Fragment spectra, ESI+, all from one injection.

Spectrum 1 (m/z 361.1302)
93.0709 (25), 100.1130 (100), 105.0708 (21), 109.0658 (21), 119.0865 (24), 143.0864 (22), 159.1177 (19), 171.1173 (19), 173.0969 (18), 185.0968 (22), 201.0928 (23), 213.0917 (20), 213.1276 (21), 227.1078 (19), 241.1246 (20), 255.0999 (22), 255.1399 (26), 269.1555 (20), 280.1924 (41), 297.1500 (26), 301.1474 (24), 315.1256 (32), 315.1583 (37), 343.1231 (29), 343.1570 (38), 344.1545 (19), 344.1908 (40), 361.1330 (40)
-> C19H21O7+; most likely C19H20O7 as [M+H]+. No structure assigned. It comes off at 5.7 min.
Peak formulas, by exact mass: 93.0709: C7H9+ | 105.0708: C8H9+ | 109.0658: C7H9O+ | 119.0865: C9H11+ | 143.0864: C11H11+ | 159.1177: C12H15+ | 171.1173: C13H15+ | 173.0969: C12H13O+ | 185.0968: C13H13O+ | 201.0928: C13H13O2+ | 213.0917: C14H13O2+ | 213.1276: C15H17O+ | 227.1078: C15H15O2+ | 241.1246: C16H17O2+ | 255.1399: C17H19O2+ | 315.1256: C18H19O5+ | 361.1330: C19H21O7+ (precursor)

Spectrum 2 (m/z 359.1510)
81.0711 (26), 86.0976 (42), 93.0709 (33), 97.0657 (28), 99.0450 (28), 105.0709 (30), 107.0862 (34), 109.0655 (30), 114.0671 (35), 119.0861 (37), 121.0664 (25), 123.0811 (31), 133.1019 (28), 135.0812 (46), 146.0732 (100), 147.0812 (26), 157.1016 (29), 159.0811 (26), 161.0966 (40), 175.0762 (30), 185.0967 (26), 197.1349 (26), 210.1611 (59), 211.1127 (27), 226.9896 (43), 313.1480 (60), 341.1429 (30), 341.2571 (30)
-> By mass alone: 157.1016 C12H13+, 121.0664 C8H9O+, 119.0861 C9H11+, 109.0655 C7H9O+, 107.0862 C8H11+, 105.0709 C8H9+, 99.0450 C5H7O2+, 97.0657 C6H9O+, 93.0709 C7H9+, 86.0976 C5H12N+, 81.0711 C6H9+. It comes off at 5.6 min.

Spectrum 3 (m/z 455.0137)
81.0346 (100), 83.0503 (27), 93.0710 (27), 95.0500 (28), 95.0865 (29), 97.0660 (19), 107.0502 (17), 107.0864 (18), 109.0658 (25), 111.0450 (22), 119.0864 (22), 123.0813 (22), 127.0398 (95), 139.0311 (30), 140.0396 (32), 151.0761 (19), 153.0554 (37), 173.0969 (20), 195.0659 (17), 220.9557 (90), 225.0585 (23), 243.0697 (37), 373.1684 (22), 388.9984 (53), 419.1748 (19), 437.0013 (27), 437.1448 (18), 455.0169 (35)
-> Ranked ion formulas (unconfirmed): C15H11ClF3N2O9+ 0.18. By mass alone: 127.0398 C6H7O3+, 119.0864 C9H11+, 111.0450 C6H7O2+, 109.0658 C7H9O+, 107.0864 C8H11+, 107.0502 C7H7O+, 97.0660 C6H9O+, 95.0865 C7H11+, 95.0500 C6H7O+, 93.0710 C7H9+, 83.0503 C5H7O+, 81.0346 C5H5O+. It comes off at 5.6 min.

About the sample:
Listed for the study as a whole: Synechococcus, environmental samples
Acquired on: Q Exactive
Method: Pos mode, MS2
Study: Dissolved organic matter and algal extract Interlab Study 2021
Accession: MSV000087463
